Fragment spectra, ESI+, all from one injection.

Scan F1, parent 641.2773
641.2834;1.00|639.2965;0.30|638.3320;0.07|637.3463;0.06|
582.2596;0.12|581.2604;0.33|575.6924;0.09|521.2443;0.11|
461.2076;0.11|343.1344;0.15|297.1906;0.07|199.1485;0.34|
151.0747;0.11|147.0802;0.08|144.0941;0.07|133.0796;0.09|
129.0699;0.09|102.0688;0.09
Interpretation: Fragments with one fitting formula: 129.0699 C10H9+. Formula: undetermined. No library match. RT = 5.2 min

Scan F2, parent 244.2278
244.2271;0.91 [C14H30NO2+ precursor]|242.2855;0.10|236.9608;0.08|232.9823;0.03|
227.2056;0.04|203.2179;0.10|202.2174;1.00 [C12H28NO+ (loss of C2H2O)]|186.2130;0.04|
185.2197;0.05|184.2065;0.18 [C12H26N+ (loss of C2H4O2)]|109.0640;0.04 [C7H9O+]|91.0580;0.05|
76.0778;0.03
Interpretation: The ion is C14H30NO2+. A better scan would help confirm this. Confidence 0.96. RT = 5.2 min

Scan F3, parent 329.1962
327.1774;0.11|295.2238;0.05|268.1037;0.07|209.1516;0.13|
204.0214;0.05|199.0512;0.09|193.1677;0.07|175.1297;0.10|
150.1356;0.09|149.1325;1.00 [C11H17+]|107.0873;0.21|98.9814;0.08|
93.0702;0.26 [C7H9+]|85.0639;0.08 [C5H9O+]
Interpretation: C17H29O6+; most likely C17H28O6 as [M+H]+. No structure assigned. A better scan would help confirm this. Confidence 0.73. RT = 5.2 min

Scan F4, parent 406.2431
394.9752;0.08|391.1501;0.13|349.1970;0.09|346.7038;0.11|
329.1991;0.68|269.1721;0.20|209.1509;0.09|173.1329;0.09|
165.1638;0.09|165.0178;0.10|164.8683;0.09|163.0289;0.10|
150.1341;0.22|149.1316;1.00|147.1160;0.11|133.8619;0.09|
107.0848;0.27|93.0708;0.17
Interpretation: Tentative composition C19H36NO8+. RT = 5.2 min

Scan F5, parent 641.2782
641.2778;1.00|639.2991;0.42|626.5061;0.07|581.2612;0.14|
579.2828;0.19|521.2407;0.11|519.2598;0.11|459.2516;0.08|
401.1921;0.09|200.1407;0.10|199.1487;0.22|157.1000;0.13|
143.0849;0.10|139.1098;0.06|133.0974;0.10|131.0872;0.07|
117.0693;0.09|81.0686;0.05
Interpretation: Fragments with one fitting formula: 143.0849 C11H11+, 117.0693 C9H9+. Formula: undetermined. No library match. RT = 5.3 min

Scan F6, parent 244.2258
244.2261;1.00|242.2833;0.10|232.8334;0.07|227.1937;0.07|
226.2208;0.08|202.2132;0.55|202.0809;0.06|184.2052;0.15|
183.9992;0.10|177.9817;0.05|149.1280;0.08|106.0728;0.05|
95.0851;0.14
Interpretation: The ion is C14H30NO2+. A better scan would help confirm this. RT = 5.3 min

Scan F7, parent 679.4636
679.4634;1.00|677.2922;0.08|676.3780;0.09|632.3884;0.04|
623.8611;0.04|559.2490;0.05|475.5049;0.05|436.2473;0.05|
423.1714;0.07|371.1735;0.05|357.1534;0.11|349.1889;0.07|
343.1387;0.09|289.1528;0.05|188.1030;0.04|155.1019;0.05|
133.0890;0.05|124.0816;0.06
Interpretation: Tentative composition C33H68NaO12+. Another ion of the same compound would help confirm this. RT = 5.3 min

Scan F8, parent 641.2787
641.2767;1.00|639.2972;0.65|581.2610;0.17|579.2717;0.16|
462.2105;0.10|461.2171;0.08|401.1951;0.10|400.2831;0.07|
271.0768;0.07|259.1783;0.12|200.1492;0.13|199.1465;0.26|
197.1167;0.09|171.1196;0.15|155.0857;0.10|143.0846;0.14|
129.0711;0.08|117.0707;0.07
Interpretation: Precursor loses C6H12O6 to 461.2171. Fragments with one fitting formula: 155.0857 C12H11+, 143.0846 C11H11+, 117.0707 C9H9+. Formula: undetermined. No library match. RT = 5.3 min

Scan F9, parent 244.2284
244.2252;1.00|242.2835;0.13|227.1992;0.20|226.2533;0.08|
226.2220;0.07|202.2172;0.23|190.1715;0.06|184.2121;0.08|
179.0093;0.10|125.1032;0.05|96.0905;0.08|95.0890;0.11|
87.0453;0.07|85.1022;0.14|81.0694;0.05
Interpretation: The ion is C14H30NO2+. A better scan would help confirm this. RT = 5.3 min

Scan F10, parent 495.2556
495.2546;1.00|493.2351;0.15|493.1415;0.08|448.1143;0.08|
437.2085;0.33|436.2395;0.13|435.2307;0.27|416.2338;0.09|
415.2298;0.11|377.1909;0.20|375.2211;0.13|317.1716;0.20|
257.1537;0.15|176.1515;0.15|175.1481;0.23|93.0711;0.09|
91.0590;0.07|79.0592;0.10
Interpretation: Tentative composition C24H40NaO9+. A better scan would help confirm this. RT = 5.3 min

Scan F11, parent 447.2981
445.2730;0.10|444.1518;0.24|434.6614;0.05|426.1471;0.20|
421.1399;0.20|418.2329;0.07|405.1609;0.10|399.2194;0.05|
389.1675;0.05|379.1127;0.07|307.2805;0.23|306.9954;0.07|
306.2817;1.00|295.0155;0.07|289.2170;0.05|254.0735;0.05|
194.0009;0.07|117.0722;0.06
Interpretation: Tentative composition C22H44N2O5P+. Another ion of the same compound would help confirm this. Some main peaks are unassigned, so the spectrum may be mixed. RT = 5.3 min

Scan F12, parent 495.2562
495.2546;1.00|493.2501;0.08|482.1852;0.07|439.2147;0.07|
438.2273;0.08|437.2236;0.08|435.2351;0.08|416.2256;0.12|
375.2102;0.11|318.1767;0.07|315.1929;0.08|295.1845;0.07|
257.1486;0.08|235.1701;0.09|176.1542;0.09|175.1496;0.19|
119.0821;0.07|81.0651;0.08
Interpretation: Tentative composition C24H40NaO9+. A better scan would help confirm this. RT = 5.3 min

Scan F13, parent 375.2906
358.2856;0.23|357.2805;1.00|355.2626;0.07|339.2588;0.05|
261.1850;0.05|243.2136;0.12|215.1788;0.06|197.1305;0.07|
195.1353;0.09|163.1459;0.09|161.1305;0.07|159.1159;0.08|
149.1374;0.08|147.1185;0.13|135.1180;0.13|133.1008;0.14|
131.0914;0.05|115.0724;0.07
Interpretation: Tentative composition C24H39O3+. A better scan would help confirm this. RT = 5.3 min

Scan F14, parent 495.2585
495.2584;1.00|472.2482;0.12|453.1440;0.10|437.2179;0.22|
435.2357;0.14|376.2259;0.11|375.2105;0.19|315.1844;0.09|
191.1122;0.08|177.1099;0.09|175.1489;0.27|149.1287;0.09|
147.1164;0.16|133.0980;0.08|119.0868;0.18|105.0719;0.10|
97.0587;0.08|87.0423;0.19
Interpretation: Tentative composition C24H40NaO9+. A better scan would help confirm this. RT = 5.3 min

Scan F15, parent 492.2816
492.2808;0.06 [C23H42NO10+ precursor]|445.1478;0.06|444.1475;0.09|438.1977;0.08|
415.2353;0.73|413.2454;0.05|375.2113;0.06|355.2137;0.07|
311.1902;0.06|236.1678;0.06|235.1625;0.07|215.1755;0.06|
176.1502;0.12|175.1485;1.00 [C13H19+]|147.1143;0.08|135.1196;0.07|
133.1022;0.10|119.0853;0.29 [C9H11+]
Interpretation: C23H42NO10+; most likely C23H38O10 as [M+NH4]+. No structure assigned. A better scan would help confirm this. Confidence 0.87. RT = 5.4 min

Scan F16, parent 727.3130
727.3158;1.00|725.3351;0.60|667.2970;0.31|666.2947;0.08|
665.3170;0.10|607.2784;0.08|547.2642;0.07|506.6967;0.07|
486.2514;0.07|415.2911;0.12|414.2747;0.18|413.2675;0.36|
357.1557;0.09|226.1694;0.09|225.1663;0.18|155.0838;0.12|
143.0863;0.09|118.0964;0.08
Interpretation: Tentative composition C33H52NaO16+. Another ion of the same compound would help confirm this. RT = 5.4 min

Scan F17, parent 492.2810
446.1465;0.10|445.1583;0.08|444.1591;0.13|437.1923;0.09|
435.2332;0.12|426.1346;0.14|416.2318;0.18|415.2339;0.80 [C21H35O8+ (loss of C2H7NO2)]|
355.2092;0.29 [C19H31O6+]|295.1916;0.08|235.1685;0.08 [C15H23O2+]|189.1610;0.09|
176.1532;0.27|175.1476;1.00 [C13H19+]|159.1142;0.11|147.1168;0.13 [C11H15+]|
133.0984;0.11|119.0848;0.29 [C9H11+]
Interpretation: C23H42NO10+; most likely C23H38O10 as [M+NH4]+. No structure assigned. A better scan would help confirm this. Confidence 0.87. RT = 5.4 min

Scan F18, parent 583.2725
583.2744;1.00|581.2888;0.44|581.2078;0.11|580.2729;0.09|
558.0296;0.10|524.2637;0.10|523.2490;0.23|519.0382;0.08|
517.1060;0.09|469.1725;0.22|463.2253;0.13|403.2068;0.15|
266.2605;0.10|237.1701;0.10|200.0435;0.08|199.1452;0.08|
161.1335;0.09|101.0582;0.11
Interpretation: Tentative composition C27H44NaO12+. A better scan would help confirm this. RT = 5.4 min

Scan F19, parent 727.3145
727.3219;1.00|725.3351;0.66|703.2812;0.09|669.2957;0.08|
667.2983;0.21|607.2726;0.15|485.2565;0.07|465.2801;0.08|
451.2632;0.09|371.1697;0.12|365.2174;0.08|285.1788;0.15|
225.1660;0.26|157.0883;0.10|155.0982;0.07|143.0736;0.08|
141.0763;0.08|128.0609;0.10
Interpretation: Fragments with one fitting formula: 141.0763 C5H9N4O+. Formula: undetermined. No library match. RT = 5.4 min

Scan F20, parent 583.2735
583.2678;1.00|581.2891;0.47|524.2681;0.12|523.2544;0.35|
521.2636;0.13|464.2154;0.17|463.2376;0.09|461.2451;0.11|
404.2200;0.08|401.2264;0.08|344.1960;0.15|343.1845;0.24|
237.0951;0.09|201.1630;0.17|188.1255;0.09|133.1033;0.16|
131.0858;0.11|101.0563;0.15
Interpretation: Fragments with one fitting formula: 131.0858 C10H11+. Formula: undetermined. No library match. RT = 5.4 min

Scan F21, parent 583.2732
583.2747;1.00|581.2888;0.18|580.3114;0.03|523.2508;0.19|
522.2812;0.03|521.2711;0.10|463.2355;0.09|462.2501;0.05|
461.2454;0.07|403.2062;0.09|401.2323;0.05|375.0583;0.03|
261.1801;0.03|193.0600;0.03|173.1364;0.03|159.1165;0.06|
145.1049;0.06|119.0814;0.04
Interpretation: Tentative composition C27H44NaO12+. A better scan would help confirm this. RT = 5.5 min

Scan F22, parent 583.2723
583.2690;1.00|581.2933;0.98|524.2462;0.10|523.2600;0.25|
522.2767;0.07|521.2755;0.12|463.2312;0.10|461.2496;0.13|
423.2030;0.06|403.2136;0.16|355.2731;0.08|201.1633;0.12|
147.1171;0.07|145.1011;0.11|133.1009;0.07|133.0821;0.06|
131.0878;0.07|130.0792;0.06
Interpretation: Tentative composition C27H44NaO12+. A better scan would help confirm this. RT = 5.5 min

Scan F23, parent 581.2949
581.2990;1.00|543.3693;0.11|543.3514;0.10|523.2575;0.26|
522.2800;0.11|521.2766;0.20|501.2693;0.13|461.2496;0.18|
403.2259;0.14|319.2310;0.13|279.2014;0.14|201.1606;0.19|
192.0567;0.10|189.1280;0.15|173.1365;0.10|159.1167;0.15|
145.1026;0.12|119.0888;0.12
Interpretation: Fragments with one fitting formula: 159.1167 C12H15+. Formula: undetermined. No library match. RT = 5.5 min

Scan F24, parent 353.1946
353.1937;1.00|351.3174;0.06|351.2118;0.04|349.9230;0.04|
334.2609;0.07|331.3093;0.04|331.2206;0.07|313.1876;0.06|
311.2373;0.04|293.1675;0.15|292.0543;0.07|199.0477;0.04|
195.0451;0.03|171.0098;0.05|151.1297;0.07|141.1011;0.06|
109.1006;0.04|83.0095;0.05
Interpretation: Tentative composition C17H30NaO6+. A better scan would help confirm this. RT = 5.5 min

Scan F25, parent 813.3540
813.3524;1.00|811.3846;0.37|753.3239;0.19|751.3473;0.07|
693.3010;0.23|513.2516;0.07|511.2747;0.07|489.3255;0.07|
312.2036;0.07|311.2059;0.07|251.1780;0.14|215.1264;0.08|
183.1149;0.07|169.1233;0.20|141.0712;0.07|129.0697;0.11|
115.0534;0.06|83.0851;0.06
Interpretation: Fragments with one fitting formula: 129.0697 C10H9+, 115.0534 C9H7+, 83.0851 C6H11+. Formula: undetermined. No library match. RT = 5.5 min

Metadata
Sample origin: Homo sapiens
MS platform: maXis
Study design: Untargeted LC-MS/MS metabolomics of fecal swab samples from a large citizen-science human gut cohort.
Material: feces
Extract: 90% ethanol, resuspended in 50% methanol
Clinical group: unhealthy (not otherwise specified)
Project: AmericanGut3K dataset
